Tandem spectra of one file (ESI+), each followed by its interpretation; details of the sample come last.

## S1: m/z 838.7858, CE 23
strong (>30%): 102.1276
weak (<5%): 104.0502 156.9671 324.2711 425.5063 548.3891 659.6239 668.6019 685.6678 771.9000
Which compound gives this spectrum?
Tentative composition C52H104NO6+. Estimated probability 0.89. Retention 10.7 min.

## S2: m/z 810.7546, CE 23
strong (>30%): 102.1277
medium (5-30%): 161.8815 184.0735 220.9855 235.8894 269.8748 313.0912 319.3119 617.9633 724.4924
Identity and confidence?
Tentative composition C50H100NO6+. Estimated probability 0.78. Retention 10.7 min.

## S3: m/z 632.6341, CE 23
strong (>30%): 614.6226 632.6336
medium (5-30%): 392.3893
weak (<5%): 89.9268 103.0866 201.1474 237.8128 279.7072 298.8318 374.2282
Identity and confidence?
Mass differences fit H2O to 614.6226. Main product ions: 614.6226 C42H80NO+, 392.3893 C26H50NO+. Tentative composition C42H82NO2+. Estimated probability 0.68. Retention 10.7 min.

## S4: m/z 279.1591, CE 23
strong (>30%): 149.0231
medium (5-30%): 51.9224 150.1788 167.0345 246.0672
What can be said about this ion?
Main product ions: 167.0345 C8H7O4+, 149.0231 C8H5O3+. Likely formula C16H22O4 ([M+H]+, ion C16H23O4+). Class: Benzene and substituted derivatives. Estimated probability 0.86. Retention 10.7 min.
Structure candidates for C16H22O4 [M+H]+, most likely first: Octyl hydrogen phthalate, CCCCCCCCOC(=O)c1ccccc1C(=O)O, p=30% | Diisobutyl phthalate, CC(C)COC(=O)c1ccccc1C(=O)OCC(C)C, p=5% | Dibutyl phthalate, CCCCOC(=O)c1ccccc1C(=O)OCCCC, p=4% | other, p=61%

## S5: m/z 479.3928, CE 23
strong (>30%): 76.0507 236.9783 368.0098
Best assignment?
Tentative composition C29H52NO4+. What was isolated is the M+1 isotope of that ion. The spectrum may be mixed. Retention 10.7 min.

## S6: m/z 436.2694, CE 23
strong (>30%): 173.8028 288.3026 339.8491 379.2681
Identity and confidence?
Tentative composition C24H38NO6+. This scan alone may not settle the call. Some main peaks are unassigned, so the spectrum may be mixed. Retention 10.7 min.

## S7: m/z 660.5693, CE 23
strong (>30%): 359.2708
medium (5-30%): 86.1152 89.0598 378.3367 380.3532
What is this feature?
Ranked ion formulas (unconfirmed): C38H79NO5P+ (score 0.28, explains 74%). Retention 10.7 min.

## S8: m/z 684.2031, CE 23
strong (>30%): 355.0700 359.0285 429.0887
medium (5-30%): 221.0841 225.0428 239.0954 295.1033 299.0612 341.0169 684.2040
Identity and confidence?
Likely siloxane background ion. Estimated probability 0.95. Retention 10.7 min.

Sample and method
Source: Homo sapiens
Acquired on: Thermo Orbitrap Exploris 240
Preparation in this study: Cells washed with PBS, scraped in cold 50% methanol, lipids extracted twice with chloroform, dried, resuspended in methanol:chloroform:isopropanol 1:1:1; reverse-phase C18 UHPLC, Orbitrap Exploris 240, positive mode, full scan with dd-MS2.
This injection: material: cultured fibroblast cells; strain: HFF-hTERT fibroblasts; time: 72 hours post infection; treatment: HCMV infection (TB40/E-GFP); sample source: Primary human fibroblast cells (HFF)
Dataset: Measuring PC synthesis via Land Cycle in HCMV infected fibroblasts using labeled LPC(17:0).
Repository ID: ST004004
